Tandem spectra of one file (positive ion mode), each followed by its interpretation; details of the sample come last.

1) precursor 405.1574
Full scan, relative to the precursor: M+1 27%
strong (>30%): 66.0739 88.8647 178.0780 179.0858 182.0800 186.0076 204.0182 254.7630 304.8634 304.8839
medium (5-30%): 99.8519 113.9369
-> The ion is C22H26KN2O3+. Another ion of the same compound would help confirm this. Some main peaks are unassigned, so the spectrum may be mixed. RT 8.4 min. Collision energy 55.

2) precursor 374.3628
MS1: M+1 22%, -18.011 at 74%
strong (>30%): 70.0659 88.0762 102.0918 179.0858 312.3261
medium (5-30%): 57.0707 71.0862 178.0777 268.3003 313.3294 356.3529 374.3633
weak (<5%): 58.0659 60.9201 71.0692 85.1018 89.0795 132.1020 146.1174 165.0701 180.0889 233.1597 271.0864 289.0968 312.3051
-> The ion is C22H48NO3+. RT 8.4 min. Collision energy 55.
Assigned peaks: 57.0707: C4H9+; 58.0659: C3H8N+; 70.0659: C4H8N+; 71.0862: C5H11+; 88.0762: C4H10NO+; 102.0918: C5H12NO+; 268.3003: C18H38N+; 374.3633: C22H48NO3+ (precursor)

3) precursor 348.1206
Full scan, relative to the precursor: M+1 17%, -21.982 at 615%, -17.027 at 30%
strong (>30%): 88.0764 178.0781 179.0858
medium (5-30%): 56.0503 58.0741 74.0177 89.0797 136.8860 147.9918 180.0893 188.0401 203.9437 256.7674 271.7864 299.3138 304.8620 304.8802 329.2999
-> Likely formula C19H19NO4 ([M+Na]+, ion C19H19NNaO4+). Class: Fluorenes. Another ion of the same compound would help confirm this. RT 8.4 min. Collision energy 55.
Assigned peaks: 56.0503: C3H6N+; 88.0764: C4H10NO+; 178.0781: C14H10+•; 179.0858: C14H11+

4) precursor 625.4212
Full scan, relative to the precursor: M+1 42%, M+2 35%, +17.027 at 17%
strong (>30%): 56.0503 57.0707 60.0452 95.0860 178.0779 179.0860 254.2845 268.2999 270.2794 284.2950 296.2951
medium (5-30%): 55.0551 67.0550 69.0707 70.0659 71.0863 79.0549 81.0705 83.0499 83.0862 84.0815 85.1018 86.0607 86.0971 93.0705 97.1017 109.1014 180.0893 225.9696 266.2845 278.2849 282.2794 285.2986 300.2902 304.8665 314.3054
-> Fragments with one fitting formula: 109.1014 C8H13+, 97.1017 C7H13+, 95.0860 C7H11+, 93.0705 C7H9+, 86.0971 C5H12N+, 86.0607 C4H8NO+, 85.1018 C6H13+, 84.0815 C5H10N+, 83.0862 C6H11+, 83.0499 C5H7O+, 81.0705 C6H9+, 79.0549 C6H7+, 70.0659 C4H8N+, 69.0707 C5H9+. No confident formula. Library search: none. RT 8.4 min. Collision energy 55.

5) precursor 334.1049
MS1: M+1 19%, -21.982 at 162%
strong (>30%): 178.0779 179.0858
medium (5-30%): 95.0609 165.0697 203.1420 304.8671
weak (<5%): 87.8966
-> Likely formula C18H17NO4 ([M+Na]+, ion C18H17NNaO4+). Another ion of the same compound would help confirm this. RT 8.4 min. Collision energy 55.
Assigned peaks: 165.0697: C13H9+; 178.0779: C14H10+•; 179.0858: C14H11+

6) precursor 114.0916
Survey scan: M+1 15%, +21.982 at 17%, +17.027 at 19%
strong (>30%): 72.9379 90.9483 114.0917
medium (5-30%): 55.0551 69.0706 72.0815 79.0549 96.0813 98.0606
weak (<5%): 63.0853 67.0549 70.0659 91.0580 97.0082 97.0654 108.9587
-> Likely formula C6H11NO ([M+H]+, ion C6H12NO+). RT 8.5 min. Collision energy 55.

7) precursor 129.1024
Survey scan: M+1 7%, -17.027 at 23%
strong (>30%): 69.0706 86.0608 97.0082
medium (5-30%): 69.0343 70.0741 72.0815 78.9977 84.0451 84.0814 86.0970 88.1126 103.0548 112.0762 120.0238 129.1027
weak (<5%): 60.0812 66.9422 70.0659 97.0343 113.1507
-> Likely formula C6H12N2O ([M+H]+, ion C6H13N2O+). RT 8.5 min. Collision energy 55.
Assigned peaks: 60.0812: C3H10N+ (loss of C3H3NO); 69.0343: C4H5O+ (loss of C2H8N2); 69.0706: C5H9+ (loss of CH4N2O); 70.0659: C4H8N+ (loss of C2H5NO); 72.0815: C4H10N+ (loss of C2H3NO); 84.0451: C4H6NO+ (loss of C2H7N); 84.0814: C5H10N+ (loss of CH3NO); 86.0608: C4H8NO+ (loss of C2H5N); 86.0970: C5H12N+ (loss of HNCO); 112.0762: C6H10NO+ (loss of NH3); 129.1027: C6H13N2O+ (precursor)
Possible structures for C6H12N2O [M+H]+ (probability): 0.15 piperidine-1-carboxamide, NC(=O)N1CCCCC1; 0.12 5-isocyanatopentan-1-amine, NCCCCCN=C=O; 0.73 none of these

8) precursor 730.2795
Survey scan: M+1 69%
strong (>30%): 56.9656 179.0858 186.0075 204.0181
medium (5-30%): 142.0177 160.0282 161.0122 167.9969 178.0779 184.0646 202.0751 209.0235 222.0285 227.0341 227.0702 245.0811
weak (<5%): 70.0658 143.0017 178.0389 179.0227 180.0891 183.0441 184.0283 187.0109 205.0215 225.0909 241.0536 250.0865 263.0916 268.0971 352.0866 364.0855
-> No confident formula. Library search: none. RT 8.5 min. Collision energy 55.

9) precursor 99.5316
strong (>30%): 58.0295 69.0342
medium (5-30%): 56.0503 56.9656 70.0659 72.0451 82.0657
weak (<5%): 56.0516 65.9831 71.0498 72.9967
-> No confident formula. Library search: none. The spectrum may be mixed. RT 8.5 min. Collision energy 55.

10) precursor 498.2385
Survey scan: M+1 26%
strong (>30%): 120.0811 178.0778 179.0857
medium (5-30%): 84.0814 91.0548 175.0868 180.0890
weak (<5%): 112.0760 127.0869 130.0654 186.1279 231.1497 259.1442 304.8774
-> Fragments with one fitting formula: 120.0811 C8H10N+, 91.0548 C7H7+, 84.0814 C5H10N+. No confident formula. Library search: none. RT 8.5 min. Collision energy 55.

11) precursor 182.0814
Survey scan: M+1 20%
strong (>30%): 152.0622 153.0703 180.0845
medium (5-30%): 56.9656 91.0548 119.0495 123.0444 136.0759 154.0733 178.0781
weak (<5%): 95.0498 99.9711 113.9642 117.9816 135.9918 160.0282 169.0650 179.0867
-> Tentative composition C9H12NO3+. Some main peaks are unassigned, so the spectrum may be mixed. RT 8.5 min. Collision energy 55.

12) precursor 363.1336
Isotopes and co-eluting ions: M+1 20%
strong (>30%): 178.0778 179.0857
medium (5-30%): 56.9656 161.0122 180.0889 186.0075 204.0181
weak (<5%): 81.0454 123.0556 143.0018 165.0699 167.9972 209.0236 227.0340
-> Tentative composition C21H19N2O4+. RT 8.5 min. Collision energy 55.
Assigned peaks: 123.0556: C6H7N2O+; 165.0699: C13H9+; 178.0778: C14H10+•; 179.0857: C14H11+
Possible structures for C21H18N2O4 [M+H]+ (probability): 0.49 Cn1cc(NC(=O)OCC2c3ccccc3-c3ccccc32)cc1C(=O)O; 0.51 none of these

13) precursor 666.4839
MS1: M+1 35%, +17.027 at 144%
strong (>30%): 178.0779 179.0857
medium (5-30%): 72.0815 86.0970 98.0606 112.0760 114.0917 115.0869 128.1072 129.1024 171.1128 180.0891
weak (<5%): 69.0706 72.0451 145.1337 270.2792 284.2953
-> Fragments with one fitting formula: 129.1024 C6H13N2O+, 128.1072 C7H14NO+, 115.0869 C5H11N2O+, 114.0917 C6H12NO+, 112.0760 C6H10NO+, 98.0606 C5H8NO+, 86.0970 C5H12N+, 72.0815 C4H10N+. No confident formula. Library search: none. RT 8.5 min. Collision energy 55.

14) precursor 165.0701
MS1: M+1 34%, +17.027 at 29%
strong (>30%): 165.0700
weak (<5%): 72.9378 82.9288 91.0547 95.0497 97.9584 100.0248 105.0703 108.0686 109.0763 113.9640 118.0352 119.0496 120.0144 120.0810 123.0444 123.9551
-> No confident formula. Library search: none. RT 8.5 min. Collision energy 55.

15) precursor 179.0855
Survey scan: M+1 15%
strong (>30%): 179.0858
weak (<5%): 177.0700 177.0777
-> The ion is C14H11+. May be an in-source fragment. RT 8.6 min. Collision energy 55.

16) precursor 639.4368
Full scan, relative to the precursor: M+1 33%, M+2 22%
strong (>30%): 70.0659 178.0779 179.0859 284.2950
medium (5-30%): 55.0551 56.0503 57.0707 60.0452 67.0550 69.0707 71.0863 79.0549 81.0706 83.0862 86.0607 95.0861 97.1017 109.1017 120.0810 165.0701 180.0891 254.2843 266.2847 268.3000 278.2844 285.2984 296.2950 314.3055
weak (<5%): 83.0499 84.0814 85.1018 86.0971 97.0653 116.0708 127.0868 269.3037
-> Tentative composition C38H59N2O6+. RT 8.6 min. Collision energy 55.
Assigned peaks: 55.0551: C4H7+; 56.0503: C3H6N+; 57.0707: C4H9+; 60.0452: C2H6NO+; 67.0550: C5H7+; 69.0707: C5H9+; 70.0659: C4H8N+; 71.0863: C5H11+; 79.0549: C6H7+; 81.0706: C6H9+; 83.0499: C5H7O+; 83.0862: C6H11+; 84.0814: C5H10N+; 85.1018: C6H13+; 86.0607: C4H8NO+; 86.0971: C5H12N+; 95.0861: C7H11+; 97.1017: C7H13+; 109.1017: C8H13+; 116.0708: C5H10NO2+; 120.0810: C8H10N+; 127.0868: C6H11N2O+; 165.0701: C13H9+; 178.0779: C14H10+•; 179.0859: C14H11+; 266.2847: C18H36N+

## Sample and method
Source: Bacteroides fragilis
Mass spectrometer: Thermo Q-Exactive HF
Sample metadata: method: Fmoc-derivatization-LC-HRMS; time: 24 h; material: microbial cells; treatment: 13C-labelled inulin tracer; strain: ATCC 25285
Data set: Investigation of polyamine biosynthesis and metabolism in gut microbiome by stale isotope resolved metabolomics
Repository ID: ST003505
